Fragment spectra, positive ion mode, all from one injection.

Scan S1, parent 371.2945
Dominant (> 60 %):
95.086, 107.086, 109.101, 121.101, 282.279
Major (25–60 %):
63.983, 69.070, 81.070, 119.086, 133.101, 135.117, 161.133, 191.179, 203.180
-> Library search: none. No formula scored well. Low-mass fragments fit 161.133 C12H17+, 119.086 C9H11+, 109.101 C8H13+, 107.086 C8H11+, 95.086 C7H11+, 81.070 C6H9+. Retention 5.6 min.

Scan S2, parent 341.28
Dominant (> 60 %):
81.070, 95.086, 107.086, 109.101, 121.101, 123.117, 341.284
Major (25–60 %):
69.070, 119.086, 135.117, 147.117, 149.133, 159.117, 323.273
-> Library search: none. No formula scored well. Low-mass fragments fit 149.133 C11H17+, 147.117 C11H15+, 123.117 C9H15+, 119.086 C9H11+, 109.101 C8H13+, 107.086 C8H11+, 95.086 C7H11+, 81.070 C6H9+. Retention 5.6 min.

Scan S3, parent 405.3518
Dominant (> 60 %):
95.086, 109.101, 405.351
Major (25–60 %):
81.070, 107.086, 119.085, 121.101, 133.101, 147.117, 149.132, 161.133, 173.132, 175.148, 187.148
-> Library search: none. No formula scored well. Low-mass fragments fit 173.132 C13H17+, 161.133 C12H17+, 149.132 C11H17+, 147.117 C11H15+, 119.085 C9H11+, 109.101 C8H13+, 107.086 C8H11+, 95.086 C7H11+, 81.070 C6H9+. Retention 5.7 min.

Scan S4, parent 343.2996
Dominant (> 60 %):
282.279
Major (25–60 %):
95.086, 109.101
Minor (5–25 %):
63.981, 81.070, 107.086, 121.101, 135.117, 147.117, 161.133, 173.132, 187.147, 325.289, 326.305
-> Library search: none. No formula scored well. Low-mass fragments fit 173.132 C13H17+, 161.133 C12H17+, 147.117 C11H15+, 109.101 C8H13+, 107.086 C8H11+, 95.086 C7H11+, 81.070 C6H9+. Retention 5.5 min.

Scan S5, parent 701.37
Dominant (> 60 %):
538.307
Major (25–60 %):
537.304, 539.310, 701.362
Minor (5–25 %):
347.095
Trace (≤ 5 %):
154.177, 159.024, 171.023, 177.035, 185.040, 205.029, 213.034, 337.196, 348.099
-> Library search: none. No formula scored well. Retention 5.2 min.

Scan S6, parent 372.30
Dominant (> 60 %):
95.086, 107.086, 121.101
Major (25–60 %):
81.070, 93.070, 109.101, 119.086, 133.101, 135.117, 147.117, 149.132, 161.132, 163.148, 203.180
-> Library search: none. No formula scored well. Low-mass fragments fit 163.148 C12H19+, 161.132 C12H17+, 149.132 C11H17+, 147.117 C11H15+, 119.086 C9H11+, 109.101 C8H13+, 107.086 C8H11+, 95.086 C7H11+, 93.070 C7H9+, 81.070 C6H9+. Retention 6.2 min.

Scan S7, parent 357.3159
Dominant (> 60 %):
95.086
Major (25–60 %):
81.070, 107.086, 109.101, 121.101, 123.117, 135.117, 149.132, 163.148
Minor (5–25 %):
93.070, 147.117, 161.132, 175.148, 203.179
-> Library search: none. No formula scored well. Low-mass fragments fit 163.148 C12H19+, 161.132 C12H17+, 149.132 C11H17+, 147.117 C11H15+, 123.117 C9H15+, 109.101 C8H13+, 107.086 C8H11+, 95.086 C7H11+, 93.070 C7H9+, 81.070 C6H9+. Retention 6.7 min.

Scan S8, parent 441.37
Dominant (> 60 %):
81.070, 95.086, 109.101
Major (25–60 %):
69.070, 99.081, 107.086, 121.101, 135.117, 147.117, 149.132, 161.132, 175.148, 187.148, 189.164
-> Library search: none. No formula scored well. Low-mass fragments fit 161.132 C12H17+, 149.132 C11H17+, 147.117 C11H15+, 109.101 C8H13+, 107.086 C8H11+, 99.081 C6H11O+, 95.086 C7H11+, 81.070 C6H9+. Retention 5.7 min.

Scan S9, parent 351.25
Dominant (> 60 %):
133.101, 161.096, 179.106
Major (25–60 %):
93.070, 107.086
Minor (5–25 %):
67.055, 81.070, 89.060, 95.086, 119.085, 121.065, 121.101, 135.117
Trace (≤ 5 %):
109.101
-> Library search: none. No formula scored well. Low-mass fragments fit 121.065 C8H9O+, 119.085 C9H11+, 107.086 C8H11+, 95.086 C7H11+, 93.070 C7H9+, 89.060 C4H9O2+, 81.070 C6H9+, 67.055 C5H7+. Retention 7.1 min.

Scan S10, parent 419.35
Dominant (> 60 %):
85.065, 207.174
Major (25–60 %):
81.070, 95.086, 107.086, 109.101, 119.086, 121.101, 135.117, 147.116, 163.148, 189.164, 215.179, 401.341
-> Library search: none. No formula scored well. Low-mass fragments fit 163.148 C12H19+, 147.116 C11H15+, 119.086 C9H11+, 109.101 C8H13+, 107.086 C8H11+, 95.086 C7H11+, 85.065 C5H9O+, 81.070 C6H9+. Retention 5.6 min.

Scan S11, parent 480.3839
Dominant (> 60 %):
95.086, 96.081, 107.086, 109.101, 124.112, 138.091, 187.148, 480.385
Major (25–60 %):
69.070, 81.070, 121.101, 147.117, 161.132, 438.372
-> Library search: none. No formula scored well. Low-mass fragments fit 161.132 C12H17+, 147.117 C11H15+, 138.091 C8H12NO+, 124.112 C8H14N+, 109.101 C8H13+, 107.086 C8H11+, 96.081 C6H10N+, 95.086 C7H11+, 81.070 C6H9+. Retention 7.3 min.

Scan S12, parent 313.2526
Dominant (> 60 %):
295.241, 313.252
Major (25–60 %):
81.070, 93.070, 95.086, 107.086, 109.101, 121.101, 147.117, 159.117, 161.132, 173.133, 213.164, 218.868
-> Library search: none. No formula scored well. Low-mass fragments fit 173.133 C13H17+, 161.132 C12H17+, 159.117 C12H15+, 147.117 C11H15+, 109.101 C8H13+, 107.086 C8H11+, 95.086 C7H11+, 93.070 C7H9+, 81.070 C6H9+. Retention 6.3 min.

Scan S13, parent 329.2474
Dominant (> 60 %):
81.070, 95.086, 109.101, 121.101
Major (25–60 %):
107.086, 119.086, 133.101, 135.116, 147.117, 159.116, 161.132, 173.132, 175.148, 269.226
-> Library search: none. No formula scored well. Low-mass fragments fit 173.132 C13H17+, 161.132 C12H17+, 159.116 C12H15+, 147.117 C11H15+, 119.086 C9H11+, 109.101 C8H13+, 107.086 C8H11+, 95.086 C7H11+, 81.070 C6H9+. Retention 6.7 min.

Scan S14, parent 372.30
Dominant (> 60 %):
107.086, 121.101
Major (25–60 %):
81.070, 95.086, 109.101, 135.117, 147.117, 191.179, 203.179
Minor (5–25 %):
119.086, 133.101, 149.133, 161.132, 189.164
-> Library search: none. No formula scored well. Low-mass fragments fit 161.132 C12H17+, 149.133 C11H17+, 147.117 C11H15+, 119.086 C9H11+, 109.101 C8H13+, 107.086 C8H11+, 95.086 C7H11+, 81.070 C6H9+. Retention 5.6 min.

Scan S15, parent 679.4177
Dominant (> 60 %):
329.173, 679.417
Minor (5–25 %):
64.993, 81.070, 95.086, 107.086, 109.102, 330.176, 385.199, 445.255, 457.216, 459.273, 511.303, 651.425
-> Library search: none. No formula scored well. Low-mass fragments fit 109.102 C8H13+, 107.086 C8H11+, 95.086 C7H11+, 81.070 C6H9+. Retention 6.9 min.

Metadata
Sample origin: Euphorbiaceae
Instrument: Q-Exactive Plus
Preparation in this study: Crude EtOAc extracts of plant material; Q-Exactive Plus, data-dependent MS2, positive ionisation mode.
Method: Q-Exactive Plus, ddMS2, positive mode
Setting: New Caledonia
Extract: ethyl acetate
Material: plant crude extract
Title: New Caledonian Euphorbiaceae part1
